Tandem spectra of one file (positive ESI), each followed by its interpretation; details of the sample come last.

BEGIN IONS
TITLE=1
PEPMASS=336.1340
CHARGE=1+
55.055 3 C4H7+
81.071 3 C6H9+
87.045 2
91.055 6 C7H7+
95.086 4 C7H11+
105.071 5 C8H9+
106.074 2
109.102 2
115.055 6 C9H7+
132.045 8 C8H6NO+
137.046 2
144.045 2
158.061 3 C10H8NO+
186.043 3
190.168 2
198.067 4 C11H8N3O+
199.051 24 C11H7N2O2+
226.062 20 C12H8N3O2+
234.092 4 C16H12NO+
244.072 10 C12H10N3O3+ (C7H8 lost)
261.103 12 C17H13N2O+ (C2H5NO2 lost)
267.088 3
276.113 7
277.121 4
300.204 3
304.109 71 C18H14N3O2+ (CH4O lost)
318.215 6
336.135 100 precursor
END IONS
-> Ion formula probably C19H18N3O3+. Estimated probability 0.65. Elutes at 2.7 min.

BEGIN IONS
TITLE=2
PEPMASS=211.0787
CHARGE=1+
55.055 31 C4H7+
57.071 100 C4H9+
67.055 37 C5H7+
69.071 23 C5H9+
71.050 7 C4H7O+
79.055 12 C6H7+
81.071 44 C6H9+
83.086 24 C6H11+
91.055 12 C7H7+
93.071 19 C7H9+
95.086 67 C7H11+
97.066 10 C6H9O+
97.102 14 C7H13+
105.070 12 C8H9+
107.086 11 C8H11+
109.102 34 C8H13+
119.086 16 C9H11+ (C2H4O2S lost)
121.102 7 C9H13+ (C2H2O2S lost)
123.117 8 C9H15+ (C2O2S lost)
127.022 7 C6H7OS+ (C5H8O lost)
133.102 17 C10H13+ (CH2O2S lost)
137.096 6 C9H13O+ (C2H2OS lost)
147.117 9 C11H15+ (O2S lost)
151.148 7
155.017 15 C7H7O2S+ (C4H8 lost)
175.149 34
193.159 14
211.079 66 precursor
END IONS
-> Ion formula probably C11H15O2S+. Estimated probability 0.51. Elutes at 2.7 min.

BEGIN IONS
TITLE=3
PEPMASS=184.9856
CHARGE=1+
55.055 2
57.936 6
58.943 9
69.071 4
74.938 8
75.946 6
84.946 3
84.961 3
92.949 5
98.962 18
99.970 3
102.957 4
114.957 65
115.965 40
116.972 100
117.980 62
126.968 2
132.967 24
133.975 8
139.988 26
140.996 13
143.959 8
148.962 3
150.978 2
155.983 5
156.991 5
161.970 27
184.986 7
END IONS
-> Reads as inorganic or metal-containing ion. Estimated probability 0.80. Elutes at 2.7 min.

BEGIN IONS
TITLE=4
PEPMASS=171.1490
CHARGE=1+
55.055 28 C4H7+
57.071 4 C4H9+
67.055 5 C5H7+
69.071 29 C5H9+
71.050 7 C4H7O+
72.045 81 C3H6NO+ (C6H13N lost)
79.055 7 C6H7+ (C3H12N2O lost)
81.071 7 C6H9+ (C3H10N2O lost)
83.086 30 C6H11+ (C3H8N2O lost)
84.045 24 C4H6NO+ (C5H13N lost)
88.953 5
89.072 82 C3H9N2O+ (C6H10 lost)
93.071 11 C7H9+ (C2H10N2O lost)
95.086 10 C7H11+ (C2H8N2O lost)
97.065 7 C6H9O+ (C3H10N2 lost)
97.102 6 C7H13+ (C2H6N2O lost)
107.086 11 C8H11+ (CH8N2O lost)
109.102 6 C8H13+ (CH6N2O lost)
111.081 5 C7H11O+ (C2H8N2 lost)
125.096 5 C8H13O+ (CH6N2 lost)
129.070 4
130.050 21
135.117 9
143.086 4
153.091 6
153.128 8
156.094 4
171.150 100 precursor
END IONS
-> [M+H]+ of C9H18N2O; best candidate, uncertain: 3-Cyclohexyl-1,1-dimethylurea, CN(C)C(=O)NC1CCCCC1. Estimated probability 0.57. Elutes at 2.7 min.
Chance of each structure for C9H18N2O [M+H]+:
3-Cyclohexyl-1,1-dimethylurea, CN(C)C(=O)NC1CCCCC1, p=57%
none of these, p=43%

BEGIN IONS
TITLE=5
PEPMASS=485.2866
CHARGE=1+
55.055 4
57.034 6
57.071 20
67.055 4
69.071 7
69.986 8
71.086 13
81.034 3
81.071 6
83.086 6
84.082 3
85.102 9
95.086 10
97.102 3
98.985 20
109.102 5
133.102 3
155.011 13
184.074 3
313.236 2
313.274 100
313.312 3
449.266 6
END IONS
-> Ion formula C22H46O9P+; adduct and structure open. Elutes at 2.7 min.

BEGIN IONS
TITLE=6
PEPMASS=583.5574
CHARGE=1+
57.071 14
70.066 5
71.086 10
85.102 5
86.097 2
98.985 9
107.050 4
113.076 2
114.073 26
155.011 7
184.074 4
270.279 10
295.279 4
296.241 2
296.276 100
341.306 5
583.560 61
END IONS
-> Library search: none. No confident formula. Low-mass fragments fit 71.086 C5H11+, 57.071 C4H9+. Elutes at 2.8 min.

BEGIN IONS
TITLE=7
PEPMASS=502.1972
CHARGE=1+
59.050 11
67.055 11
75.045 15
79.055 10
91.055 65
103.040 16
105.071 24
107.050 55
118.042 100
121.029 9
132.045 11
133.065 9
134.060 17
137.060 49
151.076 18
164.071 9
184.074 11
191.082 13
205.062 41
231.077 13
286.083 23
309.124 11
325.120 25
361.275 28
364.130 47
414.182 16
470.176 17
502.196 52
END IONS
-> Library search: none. Candidate ion formulas, none certain: C28H28N3O6+ (score 0.31, explains 92%). Low-mass fragments fit 107.050 C7H7O+, 105.071 C8H9+, 103.040 C4H7O3+, 91.055 C7H7+, 79.055 C6H7+, 75.045 C3H7O2+, 67.055 C5H7+, 59.050 C3H7O+. Commonly read as 91.055 (benzyl or tropylium), though other structures fit. Elutes at 2.7 min.

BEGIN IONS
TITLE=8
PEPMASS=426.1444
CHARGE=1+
65.039 4
101.060 4 C5H9O2+
111.045 4
121.029 100 C7H5O2+
200.082 6 C11H10N3O+
278.129 44
426.145 25 precursor
END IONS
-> Ion C25H20N3O4+, likely [M+H]+ of C25H19N3O4; structure open. Estimated probability 0.75. Elutes at 2.7 min.
Chance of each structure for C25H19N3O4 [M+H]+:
O=C(Nc1ncc(-c2ccc(O)cc2)nc1Cc1ccccc1)C(=O)c1ccc(O)cc1 (in silico), p=20%
none of these, p=80%

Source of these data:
Species: Mus musculus
Acquired on: Q Exactive Plus
Preparation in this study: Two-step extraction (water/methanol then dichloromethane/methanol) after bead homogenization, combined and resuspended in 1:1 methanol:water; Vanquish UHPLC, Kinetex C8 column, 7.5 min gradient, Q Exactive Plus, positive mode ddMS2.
Treatment: uninfected control
Extract: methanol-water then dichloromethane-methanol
Material: lung tissue
Method: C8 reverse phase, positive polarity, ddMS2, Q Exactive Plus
Health: healthy
Study: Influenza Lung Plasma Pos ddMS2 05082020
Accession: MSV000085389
